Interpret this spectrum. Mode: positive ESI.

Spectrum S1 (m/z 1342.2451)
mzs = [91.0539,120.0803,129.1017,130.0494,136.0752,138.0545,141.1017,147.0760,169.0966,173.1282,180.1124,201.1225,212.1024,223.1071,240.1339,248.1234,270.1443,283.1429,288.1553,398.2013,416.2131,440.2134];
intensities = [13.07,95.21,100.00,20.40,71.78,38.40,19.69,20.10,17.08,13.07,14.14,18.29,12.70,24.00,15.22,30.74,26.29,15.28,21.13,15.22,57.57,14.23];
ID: Low-mass fragments fit 173.1282 C8H17N2O2+, 169.0966 C8H13N2O2+, 147.0760 C5H11N2O3+, 141.1017 C7H13N2O+, 138.0545 C7H8NO2+, 136.0752 C8H10NO+, 130.0494 C5H8NO3+, 129.1017 C6H13N2O+, 120.0803 C8H10N+, 91.0539 C7H7+. No formula scored well. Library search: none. tR 497 s. CE 35.

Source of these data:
Species: Homo sapiens
MS platform: Thermo Orbitrap Fusion Lumos Tribrid
This injection: material: bone marrow serum; method: reversed-phase positive; time: day 28 after CAR T infusion; treatment: CD19 CAR T cell therapy; clinical group: leukemia, short-term responder to CD19 CAR T therapy; outcome: Short term responders
Data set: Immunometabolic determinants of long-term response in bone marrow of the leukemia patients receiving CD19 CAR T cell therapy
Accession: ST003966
